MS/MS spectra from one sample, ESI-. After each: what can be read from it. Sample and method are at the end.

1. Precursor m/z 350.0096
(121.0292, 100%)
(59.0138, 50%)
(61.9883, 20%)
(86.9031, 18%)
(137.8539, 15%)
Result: Candidate ion formulas, none certain: C16H7F3NO3S- (score 0.10, explains 73%). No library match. Retention 23.1 min. Energy setting: 30.

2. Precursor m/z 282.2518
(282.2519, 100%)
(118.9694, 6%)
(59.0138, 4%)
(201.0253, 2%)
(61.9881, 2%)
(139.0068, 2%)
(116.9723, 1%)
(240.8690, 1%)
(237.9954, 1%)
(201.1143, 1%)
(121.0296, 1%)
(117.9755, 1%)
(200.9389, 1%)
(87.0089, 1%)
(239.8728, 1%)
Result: Tentative composition C18H33O2-. The selected precursor is its M+1 isotope peak. Retention 23.1 min. Energy setting: 30.

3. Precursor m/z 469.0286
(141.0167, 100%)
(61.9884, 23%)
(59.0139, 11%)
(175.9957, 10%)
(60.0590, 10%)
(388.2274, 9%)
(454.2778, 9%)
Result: Probably not a sample metabolite as such: salt cluster ion, C12H18O12Na5-. This scan alone may not settle the call. Retention 23.1 min. Energy setting: 30.

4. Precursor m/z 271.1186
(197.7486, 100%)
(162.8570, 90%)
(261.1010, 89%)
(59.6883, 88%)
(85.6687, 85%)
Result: Tentative composition C13H19O6-. This scan alone may not settle the call. Some main peaks are unassigned, so the spectrum may be mixed. The spectrum may be mixed. Retention 23.1 min. Energy setting: 30.

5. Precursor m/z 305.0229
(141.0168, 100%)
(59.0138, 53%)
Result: Probably not a sample metabolite as such: salt cluster ion, C8H12O8Na3-. Retention 23.1 min. Energy setting: 30.

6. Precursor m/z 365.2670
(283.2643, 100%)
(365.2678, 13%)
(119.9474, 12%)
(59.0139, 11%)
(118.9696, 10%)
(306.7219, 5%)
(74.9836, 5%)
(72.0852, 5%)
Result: Tentative composition C20H38NaO4-. This ion alone may not settle the call. Retention 23.1 min. Energy setting: 30.
Assigned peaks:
  59.0139 = C2H3O2-
  283.2643 = C18H35O2-
  365.2678 = C20H38NaO4- (precursor)

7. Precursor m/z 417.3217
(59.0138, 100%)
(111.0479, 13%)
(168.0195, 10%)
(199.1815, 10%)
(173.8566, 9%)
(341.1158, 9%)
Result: Tentative composition C23H45O6-. Retention 23.2 min. Energy setting: 30.
Assigned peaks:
  59.0138 = C2H3O2-

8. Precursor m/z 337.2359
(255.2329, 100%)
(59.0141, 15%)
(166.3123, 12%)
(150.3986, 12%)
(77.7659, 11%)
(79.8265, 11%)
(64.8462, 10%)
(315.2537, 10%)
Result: Tentative composition C18H34NaO4-. This ion alone may not settle the call. Retention 23.2 min. Energy setting: 30.
Assigned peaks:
  59.0141 = C2H3O2-
  255.2329 = C16H31O2-

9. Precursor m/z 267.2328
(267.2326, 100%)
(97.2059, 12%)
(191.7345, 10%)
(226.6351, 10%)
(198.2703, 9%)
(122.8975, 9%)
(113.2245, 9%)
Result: Tentative composition C17H31O2-. This scan alone may not settle the call. Retention 23.2 min. Energy setting: 30.

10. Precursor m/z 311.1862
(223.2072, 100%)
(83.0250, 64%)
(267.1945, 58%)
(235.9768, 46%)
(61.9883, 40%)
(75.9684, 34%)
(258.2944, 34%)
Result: Ion formula C17H27O5-; adduct and structure open. This scan alone may not settle the call. The spectrum may be mixed. Retention 23.2 min. Energy setting: 30.

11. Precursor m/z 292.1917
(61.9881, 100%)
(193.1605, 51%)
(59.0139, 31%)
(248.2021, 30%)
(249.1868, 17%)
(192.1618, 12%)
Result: Tentative composition C17H26NO3-. This ion alone may not settle the call. The spectrum may be mixed. Retention 23.2 min. Energy setting: 30.
Assigned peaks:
  59.0139 = C2H3O2-
  193.1605 = C13H21O-
  248.2021 = C16H26NO-
  249.1868 = C16H25O2-

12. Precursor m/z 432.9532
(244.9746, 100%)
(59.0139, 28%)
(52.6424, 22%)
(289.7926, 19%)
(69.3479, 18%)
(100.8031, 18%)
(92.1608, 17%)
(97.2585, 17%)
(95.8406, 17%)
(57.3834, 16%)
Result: Likely inorganic or metal-containing ion. This scan alone may not settle the call. Retention 23.2 min. Energy setting: 30.

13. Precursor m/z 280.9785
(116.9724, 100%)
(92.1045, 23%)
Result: Probably not a sample metabolite as such: salt cluster ion, C6H9O6ClNa3-. This scan alone may not settle the call. The spectrum may be mixed. Retention 23.2 min. Energy setting: 30.

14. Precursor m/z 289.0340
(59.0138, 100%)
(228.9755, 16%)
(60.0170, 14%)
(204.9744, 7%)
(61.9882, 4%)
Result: Candidate ion formulas, none certain: C8H10N4O6P- (score 0.16, explains 44%). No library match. The spectrum may be mixed. Retention 23.2 min. Energy setting: 30.

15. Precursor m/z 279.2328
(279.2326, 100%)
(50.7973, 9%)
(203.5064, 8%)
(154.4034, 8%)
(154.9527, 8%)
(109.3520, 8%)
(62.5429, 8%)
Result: Ion formula C18H31O2-; adduct and structure open. This scan alone may not settle the call. Retention 23.2 min. Energy setting: 30.

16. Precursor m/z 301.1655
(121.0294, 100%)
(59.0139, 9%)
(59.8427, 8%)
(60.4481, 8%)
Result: Tentative composition C15H25O6-. The spectrum may be mixed. Retention 23.2 min. Energy setting: 30.
Assigned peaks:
  59.0139 = C2H3O2-
  121.0294 = C7H5O2-

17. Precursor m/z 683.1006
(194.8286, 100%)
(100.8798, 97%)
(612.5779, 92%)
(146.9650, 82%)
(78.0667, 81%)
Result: Likely inorganic or metal-containing ion. Retention 23.2 min. Energy setting: 30.

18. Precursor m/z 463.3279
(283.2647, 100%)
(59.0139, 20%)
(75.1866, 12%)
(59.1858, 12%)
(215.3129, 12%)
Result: Ion formula C24H47O8-; adduct and structure open. This ion alone may not settle the call. The spectrum may be mixed. Retention 23.2 min. Energy setting: 30.
Assigned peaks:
  59.0139 = C2H3O2-
  283.2647 = C18H35O2-

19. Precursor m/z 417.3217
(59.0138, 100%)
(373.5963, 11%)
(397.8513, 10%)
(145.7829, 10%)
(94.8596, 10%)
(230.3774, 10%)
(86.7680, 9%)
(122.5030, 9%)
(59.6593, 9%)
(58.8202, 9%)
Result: Ion formula C23H45O6-; adduct and structure open. Retention 23.3 min. Energy setting: 30.
Assigned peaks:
  59.0138 = C2H3O2-

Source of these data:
Organism or sample type: Caenorhabditis elegans
Instrument: Thermo Orbitrap ID-X Tribrid
Genotype: osm-8(dr170) mutant
Method: negative mode lipidomics, C18
Material: whole worms (day 1 adults)
Medium: NGM plates with OP50, 51 mM NaCl
Time: day 1 adult
This injection: sample source: C.Elegans tissue
Dataset: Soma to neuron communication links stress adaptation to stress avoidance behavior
